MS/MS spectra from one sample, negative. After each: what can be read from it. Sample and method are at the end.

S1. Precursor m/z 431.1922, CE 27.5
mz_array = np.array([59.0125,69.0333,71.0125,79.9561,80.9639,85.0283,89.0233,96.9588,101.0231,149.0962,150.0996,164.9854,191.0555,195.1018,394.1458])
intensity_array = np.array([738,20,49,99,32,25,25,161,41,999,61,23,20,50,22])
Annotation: Best ion formula, uncertain: C20H31O10-.

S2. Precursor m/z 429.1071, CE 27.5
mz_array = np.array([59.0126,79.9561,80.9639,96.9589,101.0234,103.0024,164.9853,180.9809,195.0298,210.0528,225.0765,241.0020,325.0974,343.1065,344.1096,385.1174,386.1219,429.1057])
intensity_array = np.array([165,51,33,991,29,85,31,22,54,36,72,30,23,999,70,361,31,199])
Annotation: Precursor loses CO2 to 385.1174, C3H2O3 to 343.1065. No confident formula. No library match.

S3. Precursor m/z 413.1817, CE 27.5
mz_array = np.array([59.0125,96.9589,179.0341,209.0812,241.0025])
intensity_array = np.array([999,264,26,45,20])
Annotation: Best ion formula, uncertain: C20H29O9-.

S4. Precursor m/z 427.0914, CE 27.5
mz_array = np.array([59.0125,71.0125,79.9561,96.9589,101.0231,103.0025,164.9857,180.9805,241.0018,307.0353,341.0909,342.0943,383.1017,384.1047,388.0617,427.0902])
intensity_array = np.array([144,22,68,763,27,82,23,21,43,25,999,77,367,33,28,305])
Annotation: Precursor loses CO2 to 383.1017, C3H2O3 to 341.0909. No confident formula. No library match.

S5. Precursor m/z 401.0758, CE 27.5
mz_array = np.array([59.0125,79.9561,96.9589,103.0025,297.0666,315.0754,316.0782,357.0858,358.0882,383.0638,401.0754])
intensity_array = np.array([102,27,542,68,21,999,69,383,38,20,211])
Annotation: Precursor loses CO2 to 357.0858, C3H2O3 to 315.0754. No confident formula. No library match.

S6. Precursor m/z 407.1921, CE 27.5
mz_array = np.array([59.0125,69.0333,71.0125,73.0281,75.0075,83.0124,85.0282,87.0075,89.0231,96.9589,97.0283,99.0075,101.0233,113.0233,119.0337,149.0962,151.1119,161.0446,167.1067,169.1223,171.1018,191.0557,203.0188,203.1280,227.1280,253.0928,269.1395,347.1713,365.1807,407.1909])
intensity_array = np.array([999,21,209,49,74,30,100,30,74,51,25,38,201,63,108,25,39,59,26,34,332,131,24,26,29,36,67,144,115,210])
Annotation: Best ion formula, uncertain: C18H31O10-. This spectrum alone may not be enough to confirm it.

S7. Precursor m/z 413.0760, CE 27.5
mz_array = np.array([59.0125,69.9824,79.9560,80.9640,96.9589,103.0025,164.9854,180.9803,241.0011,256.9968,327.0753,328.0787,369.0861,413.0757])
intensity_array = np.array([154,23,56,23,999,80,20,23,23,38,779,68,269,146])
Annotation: Precursor loses CO2 to 369.0861, C3H2O3 to 327.0753. No confident formula. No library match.

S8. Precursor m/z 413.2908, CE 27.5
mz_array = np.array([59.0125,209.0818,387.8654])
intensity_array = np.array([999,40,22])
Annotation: C23H41O6-; most likely C23H42O6 as [M-H]-. No structure assigned.

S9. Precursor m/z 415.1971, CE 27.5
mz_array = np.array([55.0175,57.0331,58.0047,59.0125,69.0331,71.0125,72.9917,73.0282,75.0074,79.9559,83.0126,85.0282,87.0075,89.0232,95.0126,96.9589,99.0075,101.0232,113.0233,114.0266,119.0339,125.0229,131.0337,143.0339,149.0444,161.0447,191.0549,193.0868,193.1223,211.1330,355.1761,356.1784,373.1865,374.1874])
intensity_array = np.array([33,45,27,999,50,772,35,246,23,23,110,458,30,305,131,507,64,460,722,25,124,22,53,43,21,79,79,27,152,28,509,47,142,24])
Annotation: Precursor loses C2H2O to 373.1865, C2H4O2 to 355.1761. No confident formula. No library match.

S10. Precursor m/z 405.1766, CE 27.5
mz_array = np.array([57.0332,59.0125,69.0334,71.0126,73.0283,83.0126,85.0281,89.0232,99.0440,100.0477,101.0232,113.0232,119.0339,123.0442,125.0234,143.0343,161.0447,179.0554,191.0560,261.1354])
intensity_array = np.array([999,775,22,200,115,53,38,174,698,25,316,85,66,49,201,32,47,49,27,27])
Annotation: Best ion formula, uncertain: C18H29O10-. This spectrum alone may not be enough to confirm it.

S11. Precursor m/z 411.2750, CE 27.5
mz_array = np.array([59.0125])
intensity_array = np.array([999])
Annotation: C23H39O6-; most likely C23H40O6 as [M-H]-. No structure assigned.

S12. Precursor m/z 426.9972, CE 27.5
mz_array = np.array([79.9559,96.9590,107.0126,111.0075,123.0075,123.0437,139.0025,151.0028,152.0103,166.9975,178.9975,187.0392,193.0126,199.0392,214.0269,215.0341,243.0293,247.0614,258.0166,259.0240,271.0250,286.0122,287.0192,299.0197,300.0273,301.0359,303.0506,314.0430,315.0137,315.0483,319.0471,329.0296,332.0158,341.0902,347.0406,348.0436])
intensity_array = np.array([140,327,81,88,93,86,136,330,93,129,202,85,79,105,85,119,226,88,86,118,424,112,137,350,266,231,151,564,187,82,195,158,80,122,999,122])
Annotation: C16H11O12S-; most likely C16H12O12S as [M-H]-. No structure assigned. Estimated probability 0.72.
Peak assignments: 243.0293 = C13H7O5- | 247.0614 = C13H11O5- | 300.0273 = C15H8O7-• | 301.0359 = C15H9O7- | 303.0506 = C15H11O7- | 319.0471 = C15H11O8- | 347.0406 = C16H11O9- (SO3 lost)

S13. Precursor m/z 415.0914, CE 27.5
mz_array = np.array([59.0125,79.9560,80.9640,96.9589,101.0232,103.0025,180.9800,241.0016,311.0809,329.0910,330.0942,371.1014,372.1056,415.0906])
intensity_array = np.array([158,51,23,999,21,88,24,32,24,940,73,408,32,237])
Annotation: Precursor loses CO2 to 371.1014, C3H2O3 to 329.0910. No confident formula. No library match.

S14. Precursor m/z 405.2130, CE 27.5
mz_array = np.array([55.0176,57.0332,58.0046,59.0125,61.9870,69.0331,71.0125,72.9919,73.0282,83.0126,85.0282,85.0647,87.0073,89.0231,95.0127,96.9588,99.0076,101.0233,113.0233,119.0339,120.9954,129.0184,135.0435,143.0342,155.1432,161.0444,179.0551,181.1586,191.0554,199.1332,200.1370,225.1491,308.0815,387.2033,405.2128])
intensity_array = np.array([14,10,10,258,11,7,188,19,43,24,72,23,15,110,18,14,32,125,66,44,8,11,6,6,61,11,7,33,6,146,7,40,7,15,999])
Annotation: Precursor loses C6H12O6 to 225.1491. Candidate ion formulas, none certain: C20H29N4O5-, score 0.41. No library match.

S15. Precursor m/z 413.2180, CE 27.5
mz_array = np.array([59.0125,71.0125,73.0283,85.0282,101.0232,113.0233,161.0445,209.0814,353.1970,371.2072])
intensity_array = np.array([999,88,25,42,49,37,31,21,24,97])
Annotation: Best ion formula, uncertain: C21H33O8-. This spectrum alone may not be enough to confirm it.

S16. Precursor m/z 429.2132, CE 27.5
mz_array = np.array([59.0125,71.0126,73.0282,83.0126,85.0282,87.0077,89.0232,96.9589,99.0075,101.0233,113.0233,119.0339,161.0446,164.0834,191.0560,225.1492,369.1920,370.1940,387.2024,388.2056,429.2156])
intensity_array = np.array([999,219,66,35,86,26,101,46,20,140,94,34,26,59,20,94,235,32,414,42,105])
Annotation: Precursor loses C2H2O to 387.2024, C2H4O2 to 369.1920. No confident formula. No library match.

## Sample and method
Source given for the study: Oenanthe javanica
MS platform: Q Exactive
Dataset: Reference metabolome of Oenanthe javanica, several tissues, redundant spectra removed
